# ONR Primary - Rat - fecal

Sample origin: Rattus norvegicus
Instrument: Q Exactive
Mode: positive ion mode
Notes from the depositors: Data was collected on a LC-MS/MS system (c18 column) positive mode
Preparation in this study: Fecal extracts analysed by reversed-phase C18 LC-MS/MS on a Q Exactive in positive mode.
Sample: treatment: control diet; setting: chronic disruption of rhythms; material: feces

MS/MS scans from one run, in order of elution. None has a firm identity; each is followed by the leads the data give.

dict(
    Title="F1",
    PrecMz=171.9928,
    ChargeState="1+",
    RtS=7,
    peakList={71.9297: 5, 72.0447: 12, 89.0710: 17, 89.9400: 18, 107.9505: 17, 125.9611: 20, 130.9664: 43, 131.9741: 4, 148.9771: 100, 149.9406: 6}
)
Reads as inorganic or metal-containing ion. Estimated probability 0.80.

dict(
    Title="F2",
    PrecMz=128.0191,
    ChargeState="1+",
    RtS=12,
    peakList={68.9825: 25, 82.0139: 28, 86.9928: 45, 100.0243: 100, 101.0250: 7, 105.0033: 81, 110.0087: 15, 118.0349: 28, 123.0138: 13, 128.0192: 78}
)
Reads as magnesium adduct ion (MgC3H6NO3+). Estimated probability 0.73.

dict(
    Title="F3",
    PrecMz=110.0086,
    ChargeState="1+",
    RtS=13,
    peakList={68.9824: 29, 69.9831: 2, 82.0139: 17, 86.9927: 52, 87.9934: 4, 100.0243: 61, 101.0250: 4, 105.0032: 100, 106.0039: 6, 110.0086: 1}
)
Reads as magnesium adduct ion (MgC3H4NO2+). Estimated probability 0.96.

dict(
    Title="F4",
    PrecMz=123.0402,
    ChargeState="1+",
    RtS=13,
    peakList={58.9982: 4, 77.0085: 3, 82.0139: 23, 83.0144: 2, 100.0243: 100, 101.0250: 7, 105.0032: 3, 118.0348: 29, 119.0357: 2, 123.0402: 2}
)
Reads as magnesium adduct ion (MgC4H7N2O+). Estimated probability 0.89.

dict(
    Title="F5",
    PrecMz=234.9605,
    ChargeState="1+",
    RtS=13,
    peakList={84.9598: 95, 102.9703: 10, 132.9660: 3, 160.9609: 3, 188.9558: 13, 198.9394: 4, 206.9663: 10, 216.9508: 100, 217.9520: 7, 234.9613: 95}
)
Reads as inorganic or metal-containing ion. Estimated probability 0.80.

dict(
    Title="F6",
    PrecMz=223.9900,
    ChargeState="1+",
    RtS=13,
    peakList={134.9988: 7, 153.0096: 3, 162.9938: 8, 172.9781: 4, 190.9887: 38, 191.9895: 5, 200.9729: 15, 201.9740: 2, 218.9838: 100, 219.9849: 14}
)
Reads as metal adduct ion. Estimated probability 0.58.

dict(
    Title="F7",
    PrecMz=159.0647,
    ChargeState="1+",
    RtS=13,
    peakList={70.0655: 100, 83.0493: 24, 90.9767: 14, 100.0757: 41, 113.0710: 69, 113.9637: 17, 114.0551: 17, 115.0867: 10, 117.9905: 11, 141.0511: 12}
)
Small ions: 114.0551 C5H8NO2+, 113.0710 C5H9N2O+, 83.0493 C5H7O+.

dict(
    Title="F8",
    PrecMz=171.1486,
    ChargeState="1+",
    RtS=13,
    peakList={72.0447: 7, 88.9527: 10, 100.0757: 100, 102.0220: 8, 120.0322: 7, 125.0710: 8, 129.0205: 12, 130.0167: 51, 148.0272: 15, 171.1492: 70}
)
Composition C9H19N2O+; not identified further. A better scan would help confirm this. Estimated probability 0.96.
Annotated peaks: 72.0447: C3H6NO+ (loss of C6H13N); 100.0757: C5H10NO+ (loss of C4H9N); 171.1492: C9H19N2O+ (precursor)

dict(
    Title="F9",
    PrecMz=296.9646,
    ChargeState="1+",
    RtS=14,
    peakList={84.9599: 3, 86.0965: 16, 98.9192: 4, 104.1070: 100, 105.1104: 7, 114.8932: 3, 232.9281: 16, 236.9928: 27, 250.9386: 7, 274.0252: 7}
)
Reads as inorganic or metal-containing ion. A better scan would help confirm this. Estimated probability 0.78.

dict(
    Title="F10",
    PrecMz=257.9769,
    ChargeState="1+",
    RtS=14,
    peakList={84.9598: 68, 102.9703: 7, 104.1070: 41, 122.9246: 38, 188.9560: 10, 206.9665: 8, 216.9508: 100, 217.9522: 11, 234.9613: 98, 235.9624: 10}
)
No annotation.

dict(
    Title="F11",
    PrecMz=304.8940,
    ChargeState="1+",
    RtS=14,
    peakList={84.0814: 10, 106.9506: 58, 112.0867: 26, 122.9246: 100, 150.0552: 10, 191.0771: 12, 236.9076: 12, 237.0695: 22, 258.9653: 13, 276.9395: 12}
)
Small ions: 84.0814 C5H10N+.

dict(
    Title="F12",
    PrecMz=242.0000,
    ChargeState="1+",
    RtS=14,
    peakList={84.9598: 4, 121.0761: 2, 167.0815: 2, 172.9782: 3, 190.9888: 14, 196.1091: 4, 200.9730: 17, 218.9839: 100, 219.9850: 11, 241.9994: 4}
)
Reads as inorganic or metal-containing ion. Estimated probability 0.80.

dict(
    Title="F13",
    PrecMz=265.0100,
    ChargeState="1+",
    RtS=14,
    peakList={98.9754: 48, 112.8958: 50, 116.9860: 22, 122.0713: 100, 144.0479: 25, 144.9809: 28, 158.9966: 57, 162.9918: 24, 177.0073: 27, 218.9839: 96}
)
Reads as inorganic or metal-containing ion. A better scan would help confirm this. Estimated probability 0.78.

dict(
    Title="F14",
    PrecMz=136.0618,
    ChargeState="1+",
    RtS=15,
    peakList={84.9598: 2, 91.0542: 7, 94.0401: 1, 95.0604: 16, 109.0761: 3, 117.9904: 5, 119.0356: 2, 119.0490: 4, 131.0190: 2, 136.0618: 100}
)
Composition C5H6N5+; not identified further.

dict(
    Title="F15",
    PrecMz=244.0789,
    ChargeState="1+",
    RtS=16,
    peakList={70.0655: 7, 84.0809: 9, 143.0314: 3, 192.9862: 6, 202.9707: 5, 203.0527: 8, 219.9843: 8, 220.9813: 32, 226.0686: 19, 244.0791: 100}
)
C8H15NNaO6+; most likely C8H15NO6 as [M+Na]+. No structure assigned.

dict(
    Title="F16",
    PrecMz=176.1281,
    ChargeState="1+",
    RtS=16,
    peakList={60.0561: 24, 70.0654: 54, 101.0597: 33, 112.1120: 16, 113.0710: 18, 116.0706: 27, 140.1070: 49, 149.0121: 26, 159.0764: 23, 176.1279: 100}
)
[M+H]+ of C8H17NO3; best candidate, uncertain: 5-(2-hydroxypropylamino)pentanoic acid, CC(O)CNCCCCC(=O)O. Estimated probability 0.60.
Candidates for C8H17NO3 [M+H]+, with the chance of each: 5-(2-hydroxypropylamino)pentanoic acid, CC(O)CNCCCCC(=O)O, p=60%; 5-(3-hydroxypropylamino)pentanoic acid, O=C(O)CCCCNCCCO, p=9%; something else, p=31%
Annotated peaks: 70.0654: C4H8N+ (loss of C4H10O3); 101.0597: C5H9O2+ (loss of C3H9NO); 112.1120: C7H14N+ (loss of CH2O2 + H2O); 116.0706: C5H10NO2+ (loss of C3H8O); 140.1070: C8H14NO+ (loss of 2 H2O); 176.1279: C8H18NO3+ (precursor)

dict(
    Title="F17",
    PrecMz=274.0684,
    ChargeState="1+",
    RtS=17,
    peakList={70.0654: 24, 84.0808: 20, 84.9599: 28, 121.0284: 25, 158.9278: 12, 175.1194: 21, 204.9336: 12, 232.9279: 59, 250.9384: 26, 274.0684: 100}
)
Small ions: 84.0808 C5H10N+, 70.0654 C4H8N+.

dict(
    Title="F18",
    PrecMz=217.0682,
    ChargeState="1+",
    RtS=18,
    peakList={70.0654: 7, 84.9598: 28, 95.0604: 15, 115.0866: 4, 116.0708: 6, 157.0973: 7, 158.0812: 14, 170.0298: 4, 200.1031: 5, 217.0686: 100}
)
Small ions: 95.0604 C5H7N2+, 70.0654 C4H8N+.

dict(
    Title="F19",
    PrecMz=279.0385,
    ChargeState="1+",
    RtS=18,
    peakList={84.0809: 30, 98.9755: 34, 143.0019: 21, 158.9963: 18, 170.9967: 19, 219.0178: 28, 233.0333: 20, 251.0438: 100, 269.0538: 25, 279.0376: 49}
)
Reads as calcium adduct ion (CaC8H15O8+). Estimated probability 0.55.

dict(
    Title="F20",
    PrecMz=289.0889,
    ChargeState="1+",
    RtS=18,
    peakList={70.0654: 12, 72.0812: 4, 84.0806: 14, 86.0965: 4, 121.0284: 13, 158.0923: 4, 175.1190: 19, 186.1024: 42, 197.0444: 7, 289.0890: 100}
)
Small ions: 158.0923 C6H12N3O2+, 86.0965 C5H12N+, 84.0806 C5H10N+, 72.0812 C4H10N+, 70.0654 C4H8N+.

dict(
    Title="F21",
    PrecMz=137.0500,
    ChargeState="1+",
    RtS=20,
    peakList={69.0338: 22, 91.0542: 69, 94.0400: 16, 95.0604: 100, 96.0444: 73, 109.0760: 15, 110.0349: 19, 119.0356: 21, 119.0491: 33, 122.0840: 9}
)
Unassigned.

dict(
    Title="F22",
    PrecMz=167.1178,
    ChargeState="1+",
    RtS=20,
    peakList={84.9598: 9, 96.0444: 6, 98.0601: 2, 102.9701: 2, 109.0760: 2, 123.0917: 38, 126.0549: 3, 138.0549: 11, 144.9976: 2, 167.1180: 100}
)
Composition C9H15N2O+; not identified further. A better scan would help confirm this. Estimated probability 0.97.
Annotated peaks: 96.0444: C5H6NO+ (loss of C4H9N); 98.0601: C5H8NO+ (loss of C4H7N); 109.0760: C6H9N2+ (loss of C3H6O); 123.0917: C7H11N2+ (loss of C2H4O); 167.1180: C9H15N2O+ (precursor)

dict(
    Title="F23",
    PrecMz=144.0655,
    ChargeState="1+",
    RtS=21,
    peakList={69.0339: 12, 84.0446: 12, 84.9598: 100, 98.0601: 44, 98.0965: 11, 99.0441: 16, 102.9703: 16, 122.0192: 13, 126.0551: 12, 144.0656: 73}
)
Composition C6H10NO3+; not identified further. Possibly formed in the source.

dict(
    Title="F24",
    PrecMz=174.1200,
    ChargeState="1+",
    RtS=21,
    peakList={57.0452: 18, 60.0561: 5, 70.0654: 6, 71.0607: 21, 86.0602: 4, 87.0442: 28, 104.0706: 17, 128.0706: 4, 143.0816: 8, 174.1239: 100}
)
No confident match or formula.

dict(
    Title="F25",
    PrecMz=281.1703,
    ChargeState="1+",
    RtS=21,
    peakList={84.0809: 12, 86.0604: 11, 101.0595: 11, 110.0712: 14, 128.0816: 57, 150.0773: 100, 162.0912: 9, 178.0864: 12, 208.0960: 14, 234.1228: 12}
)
Best ion formula, uncertain: C11H25N2O6+. Another ion of the same compound would help confirm this.

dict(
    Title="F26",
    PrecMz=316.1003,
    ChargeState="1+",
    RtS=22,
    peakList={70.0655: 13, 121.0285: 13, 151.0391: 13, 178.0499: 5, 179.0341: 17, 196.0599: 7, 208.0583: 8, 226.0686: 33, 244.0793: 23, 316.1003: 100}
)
Likely N-Acetylmuramic Acid, CC(=O)NC1C(O)OC(CO)C(O)C1OC(C)C(=O)O or a close isomer (C11H19NO8, [M+Na]+). Likely class: Organooxygen compounds. Estimated probability 0.81.
Candidates for C11H19NO8 [M+Na]+, with the chance of each: N-Acetylmuramic Acid, CC(=O)NC1C(O)OC(CO)C(O)C1OC(C)C(=O)O, p=52%; CC(=O)NC1C(O)OC(CO)C(O)C1OC(=O)C(C)O, p=3%; something else, p=45%
Annotated peaks: 70.0655: C4H8N+; 121.0285: C7H5O2+ (loss of C4H14NNaO6); 151.0391: C8H7O3+ (loss of C3H12NNaO5); 178.0499: C9H8NO3+ (loss of C2H11NaO5); 179.0341: C9H7O4+ (loss of C2H12NNaO4); 196.0599: C9H10NO4+ (loss of C2H9NaO4); 208.0583: C8H11NNaO4+ (loss of C3H8O4); 226.0686: C8H13NNaO5+ (loss of C3H6O3); 244.0793: C8H15NNaO6+ (loss of C3H4O2); 316.1003: C11H19NNaO8+ (precursor)

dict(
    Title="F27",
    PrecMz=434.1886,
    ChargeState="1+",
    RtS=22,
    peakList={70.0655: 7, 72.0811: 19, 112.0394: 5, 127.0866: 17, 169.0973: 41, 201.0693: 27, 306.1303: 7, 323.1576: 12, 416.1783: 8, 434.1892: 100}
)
C17H32N5O4S2+; most likely C17H31N5O4S2 as [M+H]+. No structure assigned. Likely class: Carboxylic acids and derivatives. Estimated probability 0.87.
Annotated peaks: 70.0655: C4H8N+; 72.0811: C4H10N+; 112.0394: C5H6NO2+; 127.0866: C6H11N2O+; 169.0973: C8H13N2O2+; 306.1303: C12H24N3O2S2+ (loss of C5H8N2O2); 323.1576: C12H27N4O2S2+ (loss of C5H5NO2); 416.1783: C17H30N5O3S2+ (loss of H2O); 434.1892: C17H32N5O4S2+ (precursor)

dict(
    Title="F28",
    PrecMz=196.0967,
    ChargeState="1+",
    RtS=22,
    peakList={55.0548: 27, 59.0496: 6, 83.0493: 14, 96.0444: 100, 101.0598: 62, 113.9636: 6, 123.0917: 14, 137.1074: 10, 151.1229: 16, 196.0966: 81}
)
C10H14NO3+; most likely C10H13NO3 as [M+H]+. No structure assigned. Estimated probability 0.75.
Candidates for C10H13NO3 [M+H]+, with the chance of each: 5-(4-oxo-1-pyridinyl)pentanoic acid, O=C(O)CCCCn1ccc(=O)cc1, p=10%; something else, p=90%
Annotated peaks: 55.0548: C4H7+ (loss of C6H7NO3); 59.0496: C3H7O+ (loss of C7H7NO2); 83.0493: C5H7O+ (loss of C5H7NO2); 96.0444: C5H6NO+ (loss of C5H8O2); 101.0598: C5H9O2+ (loss of C5H5NO); 196.0966: C10H14NO3+ (precursor)

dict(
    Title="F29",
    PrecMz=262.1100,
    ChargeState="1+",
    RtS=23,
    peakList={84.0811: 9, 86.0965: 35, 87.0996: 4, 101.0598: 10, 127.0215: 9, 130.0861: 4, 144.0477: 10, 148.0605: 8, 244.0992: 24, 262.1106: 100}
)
Best ion formula, uncertain: C11H20NO4S+. A better scan would help confirm this. Estimated probability 0.74.
Annotated peaks: 84.0811: C5H10N+ (loss of C6H10O4S); 86.0965: C5H12N+ (loss of C6H8O4S); 101.0598: C5H9O2+ (loss of C6H11NO2S); 127.0215: C6H7OS+ (loss of C5H13NO3); 130.0861: C6H12NO2+ (loss of C5H8O2S); 144.0477: C6H10NOS+ (loss of C5H10O3); 148.0605: C5H10NO4+ (loss of C6H10S); 262.1106: C11H20NO4S+ (precursor)

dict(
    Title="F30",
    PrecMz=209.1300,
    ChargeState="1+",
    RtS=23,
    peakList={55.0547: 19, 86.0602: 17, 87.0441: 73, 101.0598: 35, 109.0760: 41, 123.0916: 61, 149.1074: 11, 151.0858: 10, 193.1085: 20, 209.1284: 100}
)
Small ions: 149.1074 C9H13N2+, 123.0916 C7H11N2+, 109.0760 C6H9N2+, 101.0598 C5H9O2+, 87.0441 C4H7O2+, 86.0602 C4H8NO+, 55.0547 C4H7+.

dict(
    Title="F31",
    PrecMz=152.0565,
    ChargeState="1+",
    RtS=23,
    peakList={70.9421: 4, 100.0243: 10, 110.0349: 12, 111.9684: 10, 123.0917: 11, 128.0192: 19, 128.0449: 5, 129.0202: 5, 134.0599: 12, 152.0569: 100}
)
Composition C5H6N5O+; not identified further.

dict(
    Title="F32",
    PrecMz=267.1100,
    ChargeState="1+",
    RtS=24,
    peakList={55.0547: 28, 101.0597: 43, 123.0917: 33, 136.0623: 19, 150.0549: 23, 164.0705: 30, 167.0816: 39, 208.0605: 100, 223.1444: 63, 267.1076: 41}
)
Small ions: 167.0816 C8H11N2O2+, 123.0917 C7H11N2+, 101.0597 C5H9O2+, 55.0547 C4H7+.

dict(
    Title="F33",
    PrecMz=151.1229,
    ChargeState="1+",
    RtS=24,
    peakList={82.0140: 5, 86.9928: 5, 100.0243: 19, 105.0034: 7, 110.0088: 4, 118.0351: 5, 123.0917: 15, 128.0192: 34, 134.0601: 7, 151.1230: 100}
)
Composition C9H15N2+; not identified further. A better scan would help confirm this.

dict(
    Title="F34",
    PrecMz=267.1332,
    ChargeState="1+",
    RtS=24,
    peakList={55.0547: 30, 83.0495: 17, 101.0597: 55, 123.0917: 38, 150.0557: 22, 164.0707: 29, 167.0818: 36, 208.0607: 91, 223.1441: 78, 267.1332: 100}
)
Best ion formula, uncertain: C13H19N2O4+. Another ion of the same compound would help confirm this. Estimated probability 0.80.
Annotated peaks: 55.0547: C4H7+; 83.0495: C5H7O+ (loss of C8H12N2O3); 101.0597: C5H9O2+ (loss of C8H10N2O2); 123.0917: C7H11N2+ (loss of C6H8O4); 150.0557: C8H8NO2+ (loss of C5H11NO2); 164.0707: C9H10NO2+ (loss of C4H9NO2); 167.0818: C8H11N2O2+ (loss of C5H8O2); 208.0607: C10H10NO4+ (loss of C3H9N); 223.1441: C12H19N2O2+ (loss of CO2); 267.1332: C13H19N2O4+ (precursor)
